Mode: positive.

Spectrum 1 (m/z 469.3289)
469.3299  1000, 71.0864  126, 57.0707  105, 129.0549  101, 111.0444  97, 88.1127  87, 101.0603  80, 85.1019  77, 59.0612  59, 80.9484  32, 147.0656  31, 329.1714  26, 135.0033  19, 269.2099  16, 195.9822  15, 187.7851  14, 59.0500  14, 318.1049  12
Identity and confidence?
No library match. Formula: undetermined. By mass alone: 88.1127 C5H14N+, 85.1019 C6H13+, 71.0864 C5H11+, 59.0612 C2H7N2+, 59.0500 C3H7O+, 57.0707 C4H9+. It comes off at 16.0 min.

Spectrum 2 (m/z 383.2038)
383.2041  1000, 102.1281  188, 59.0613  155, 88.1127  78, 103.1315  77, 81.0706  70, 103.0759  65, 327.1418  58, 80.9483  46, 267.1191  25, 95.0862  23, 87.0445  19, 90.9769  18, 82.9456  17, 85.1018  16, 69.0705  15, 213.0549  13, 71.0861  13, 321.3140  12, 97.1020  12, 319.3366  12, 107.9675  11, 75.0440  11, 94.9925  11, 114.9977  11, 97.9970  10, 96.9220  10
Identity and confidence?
Ion formula probably C18H32NaO7+. It comes off at 16.0 min.

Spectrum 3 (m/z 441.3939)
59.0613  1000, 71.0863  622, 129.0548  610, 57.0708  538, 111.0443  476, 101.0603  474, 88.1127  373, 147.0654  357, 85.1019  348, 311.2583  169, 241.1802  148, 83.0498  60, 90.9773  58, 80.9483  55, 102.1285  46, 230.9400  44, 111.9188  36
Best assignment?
C27H53O4+; most likely C27H52O4 as [M+H]+. No structure assigned. Likely class: Fatty Acyls. Estimated probability 0.90. It comes off at 16.0 min.
Chance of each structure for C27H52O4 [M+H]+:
  CCCCCCCCCCCCCOC(=O)CCCCC(=O)OCCCCCCCC (in silico) (14%)
  other (86%)

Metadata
Source: Homo sapiens
Material: plasma
Extract: chloroform/methanol (2:1)
Dataset: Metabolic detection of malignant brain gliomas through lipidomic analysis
